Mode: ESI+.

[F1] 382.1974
strong (>30%): 86.0970 [C5H12N+] 136.0758 [C8H10NO+] 182.0813 [C9H12NO3+] 201.1234 [C9H17N2O3+] 382.1969 [C18H28N3O6+ (precursor)]
medium (5-30%): 60.0452 [C2H6NO+] 165.0546 [C9H9O3+] 173.1286 [C8H17N2O2+] 223.1068 269.1132 364.1856
Assignment: Tentatively Ile-Ser-Tyr, CCC(C)C(N)C(=O)NC(CO)C(=O)NC(Cc1ccc(O)cc1)C(=O)O or a related isomer (C18H27N3O6, [M+H]+). Likely class: Polypeptides. Eluted at 5.0 min.
Structure candidates for C18H27N3O6 [M+H]+, most likely first: Ile-Ser-Tyr, CCC(C)C(N)C(=O)NC(CO)C(=O)NC(Cc1ccc(O)cc1)C(=O)O (53%) | not listed (47%)

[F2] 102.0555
strong (>30%): 56.9656 85.0290 [C4H5O2+ (NH3 lost)]
medium (5-30%): 56.0503 [C3H6N+ (CH2O2 lost)] 57.0343 [C3H5O+ (CH3NO lost)] 60.0452 [C2H6NO+ (C2H2O lost)] 74.0607 [C3H8NO+ (CO lost)] 79.0185 84.0450 [C4H6NO+ (H2O lost)] 87.0685 88.0237 102.0554 [C4H8NO2+ (precursor)]
Assignment: C4H8NO2+; most likely C4H7NO2 as [M+H]+. No structure assigned. Eluted at 5.0 min.
Structure candidates for C4H7NO2 [M+H]+, most likely first: Acetoacetamide, CC(=O)CC(N)=O (27%) | not listed (73%)

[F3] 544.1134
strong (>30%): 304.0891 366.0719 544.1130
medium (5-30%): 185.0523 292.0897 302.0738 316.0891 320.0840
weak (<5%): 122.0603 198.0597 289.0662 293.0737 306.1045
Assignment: No formula scored well. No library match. Eluted at 5.0 min.

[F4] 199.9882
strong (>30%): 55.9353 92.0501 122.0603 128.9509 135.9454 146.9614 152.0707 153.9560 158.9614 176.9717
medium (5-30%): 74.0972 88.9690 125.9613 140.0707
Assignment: Reads as iron adduct ion (FeC5H8N2O3+). Eluted at 5.0 min.

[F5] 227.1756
strong (>30%): 100.1126 [C6H14N+] 227.1754 [C12H23N2O2+ (precursor)]
medium (5-30%): 55.0551 [C4H7+] 83.0862 [C6H11+] 209.1649 [C12H21N2O+ (H2O lost)]
Assignment: Tentatively 1,8-diazacyclotetradecane-2,7-dione, O=C1CCCCC(=O)NCCCCCCN1 (C12H22N2O2, [M+H]+). Eluted at 5.0 min.
Structure candidates for C12H22N2O2 [M+H]+, most likely first: 1,8-diazacyclotetradecane-2,7-dione, O=C1CCCCC(=O)NCCCCCCN1 (63%) | not listed (37%)

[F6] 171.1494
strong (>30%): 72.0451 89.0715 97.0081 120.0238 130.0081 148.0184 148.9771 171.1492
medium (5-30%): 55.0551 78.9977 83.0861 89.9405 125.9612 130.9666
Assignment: C9H19N2O+; most likely C9H18N2O as [M+H]+. No structure assigned. Some main peaks are unassigned, so the spectrum may be mixed. Eluted at 5.0 min.

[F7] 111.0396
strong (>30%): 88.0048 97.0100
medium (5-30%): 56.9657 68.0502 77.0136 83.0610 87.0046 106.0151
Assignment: No formula scored well. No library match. Eluted at 5.0 min.

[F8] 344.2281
strong (>30%): 89.0603 [C4H9O2+] 133.0860 [C6H13O3+] 327.2011
medium (5-30%): 70.0658 86.0971 112.0999 116.0710 177.1125 [C8H17O4+] 344.2255 [C14H34NO8+ (precursor)]
weak (<5%): 300.0238
Assignment: [M+NH4]+ of C14H30O8: heptaethylene glycol, OCCOCCOCCOCCOCCOCCOCCO. Likely class: Organooxygen compounds. Eluted at 5.1 min.
Structure candidates for C14H30O8 [M+NH4]+, most likely first: heptaethylene glycol, OCCOCCOCCOCCOCCOCCOCCO (92%) | not listed (8%)

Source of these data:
Species: Homo sapiens
Study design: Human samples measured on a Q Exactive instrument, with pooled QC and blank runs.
Method: Q Exactive
Dataset: data grenoble-08-06-2020-blabla
